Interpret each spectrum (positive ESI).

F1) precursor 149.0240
Vs 50-100%: 149.0231 [C8H5O3+ precursor]
M 4-15%: 121.0280 [C7H5O2+ (CO lost)] 147.1089
Best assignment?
Tentative composition C8H5O3+. May be an in-source fragment. (p = 0.52). RT 440 s.

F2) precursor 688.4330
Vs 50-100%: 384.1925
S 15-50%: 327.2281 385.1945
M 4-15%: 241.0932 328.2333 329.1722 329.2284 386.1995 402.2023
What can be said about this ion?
Tentative formulas, best first: C39H63NO7P+, score 0.11. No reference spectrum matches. RT 487 s.

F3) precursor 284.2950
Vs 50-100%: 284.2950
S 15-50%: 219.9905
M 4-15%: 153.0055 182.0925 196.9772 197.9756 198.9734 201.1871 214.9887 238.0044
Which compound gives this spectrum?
Tentative composition C18H38NO+. RT 605 s.

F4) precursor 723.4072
Vs 50-100%: 367.2239 [C22H32NaO3+] 445.2558
S 15-50%: 301.1413 302.1414 309.2186 [C20H30NaO+] 325.2158 385.2344 [C22H34NaO4+] 427.2509 [C19H39O10+] 428.2593 446.2589
Identity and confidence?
Tentative composition C40H60NaO10+. (p = 0.65). RT 371 s.

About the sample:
Organism or sample type: Cyanobacteria
Mass spectrometer: maXis
Study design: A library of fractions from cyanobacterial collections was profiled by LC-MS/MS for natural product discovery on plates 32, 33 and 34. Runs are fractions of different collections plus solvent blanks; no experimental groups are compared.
Dataset: Cyanobacteria Plate 32 33 34
Repository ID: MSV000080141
